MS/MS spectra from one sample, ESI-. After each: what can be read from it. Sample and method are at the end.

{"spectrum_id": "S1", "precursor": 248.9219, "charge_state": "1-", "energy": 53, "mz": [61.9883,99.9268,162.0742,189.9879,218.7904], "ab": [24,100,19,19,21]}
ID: Reads as inorganic or metal-containing ion. Estimated probability 0.65. RT = 32.4 min

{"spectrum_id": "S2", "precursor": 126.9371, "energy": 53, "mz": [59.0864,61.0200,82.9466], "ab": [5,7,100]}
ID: Reads as inorganic or metal-containing ion. A better scan would help confirm this. Estimated probability 0.78. RT = 32.5 min

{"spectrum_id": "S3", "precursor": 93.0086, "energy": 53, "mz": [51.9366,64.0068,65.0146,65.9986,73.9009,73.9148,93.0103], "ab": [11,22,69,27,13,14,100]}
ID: Neutral losses: HCN to 65.9986, CO to 65.0146. No confident formula. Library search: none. The spectrum may be mixed. RT = 32.2 min

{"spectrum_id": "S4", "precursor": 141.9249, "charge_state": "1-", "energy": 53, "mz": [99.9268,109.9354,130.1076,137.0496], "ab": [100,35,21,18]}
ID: Reads as inorganic or metal-containing ion. Estimated probability 0.80. RT = 32.2 min

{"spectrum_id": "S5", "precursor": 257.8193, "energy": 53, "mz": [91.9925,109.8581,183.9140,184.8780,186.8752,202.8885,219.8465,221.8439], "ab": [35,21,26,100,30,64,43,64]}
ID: Reads as inorganic or metal-containing ion. Estimated probability 0.80. RT = 32.3 min

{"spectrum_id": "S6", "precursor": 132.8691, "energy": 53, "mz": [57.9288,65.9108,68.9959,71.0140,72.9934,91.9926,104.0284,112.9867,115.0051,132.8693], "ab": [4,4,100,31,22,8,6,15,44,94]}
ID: No confident formula. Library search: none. The spectrum may be mixed. RT = 32.2 min

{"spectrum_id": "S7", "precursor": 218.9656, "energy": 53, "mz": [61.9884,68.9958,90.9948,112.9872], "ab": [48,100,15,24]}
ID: Tentative composition C3H2ClF6O2-. A better scan would help confirm this. Estimated probability 0.83. RT = 32.4 min.
Peak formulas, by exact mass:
- 68.9958 CF3-

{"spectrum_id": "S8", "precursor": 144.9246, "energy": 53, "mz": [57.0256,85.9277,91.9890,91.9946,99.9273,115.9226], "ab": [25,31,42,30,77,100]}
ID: Reads as inorganic or metal-containing ion. A better scan would help confirm this. Estimated probability 0.78. The spectrum may be mixed. RT = 32.2 min

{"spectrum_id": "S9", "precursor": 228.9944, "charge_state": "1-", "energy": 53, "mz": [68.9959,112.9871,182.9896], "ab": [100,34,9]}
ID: The ion is C4H3F6O4-. Likely class: Organooxygen compounds. Estimated probability 0.99. RT = 32.3 min.
Peak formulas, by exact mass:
- 68.9959 CF3-
- 182.9896 C3HF6O2- (loss of CH2O2)

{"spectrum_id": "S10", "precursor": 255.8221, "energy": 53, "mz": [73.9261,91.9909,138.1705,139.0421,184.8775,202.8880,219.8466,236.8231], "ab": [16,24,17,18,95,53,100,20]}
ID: Reads as inorganic or metal-containing ion. Estimated probability 0.80. RT = 32.4 min

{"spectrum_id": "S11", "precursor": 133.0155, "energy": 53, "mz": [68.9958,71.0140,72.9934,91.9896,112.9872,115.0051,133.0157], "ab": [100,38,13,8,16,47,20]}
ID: Tentative composition C5HN4O-. A better scan would help confirm this. Much of the strong signal is not assigned to this ion. The spectrum may be mixed. RT = 32.2 min

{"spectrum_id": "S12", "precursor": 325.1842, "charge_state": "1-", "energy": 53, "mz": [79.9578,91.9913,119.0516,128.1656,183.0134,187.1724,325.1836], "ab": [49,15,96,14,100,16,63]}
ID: Tentative composition C18H29O3S-. A better scan would help confirm this. RT = 32.5 min

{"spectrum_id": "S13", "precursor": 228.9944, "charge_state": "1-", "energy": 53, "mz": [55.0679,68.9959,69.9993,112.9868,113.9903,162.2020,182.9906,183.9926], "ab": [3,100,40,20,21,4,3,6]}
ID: The ion is C4H3F6O4-. Likely class: Organooxygen compounds. A better scan would help confirm this. Estimated probability 0.97. RT = 32.3 min.
Peak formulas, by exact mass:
- 68.9959 CF3-

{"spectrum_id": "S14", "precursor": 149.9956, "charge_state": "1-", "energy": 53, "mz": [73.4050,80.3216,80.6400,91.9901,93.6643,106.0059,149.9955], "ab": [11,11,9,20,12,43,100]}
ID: Tentative composition C3H5NO4P-. Estimated probability 0.61. RT = 32.3 min

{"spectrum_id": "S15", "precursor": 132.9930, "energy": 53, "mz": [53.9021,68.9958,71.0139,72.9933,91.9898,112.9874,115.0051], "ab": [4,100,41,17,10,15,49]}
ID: Fragments with one fitting formula: 71.0139 C3H3O2-. No confident formula. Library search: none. The spectrum may be mixed. RT = 32.5 min

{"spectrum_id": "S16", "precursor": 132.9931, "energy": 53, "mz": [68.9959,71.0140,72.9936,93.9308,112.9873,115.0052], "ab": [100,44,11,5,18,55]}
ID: Fragments with one fitting formula: 71.0140 C3H3O2-. No confident formula. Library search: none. The spectrum may be mixed. RT = 32.2 min

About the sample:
Sample origin: Mus musculus
Instrument: Thermo Q Exactive Orbitrap
Study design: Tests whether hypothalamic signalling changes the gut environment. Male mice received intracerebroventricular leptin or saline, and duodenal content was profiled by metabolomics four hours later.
Sample: time: 4 h after injection; treatment: vehicle (saline); material: duodenum intestinal content; treatment group: Vehicle; chromatography: HILIC; Merck SeQuant ZIC-HILIC (150 x 2.1 mm, 5 µm)
Study: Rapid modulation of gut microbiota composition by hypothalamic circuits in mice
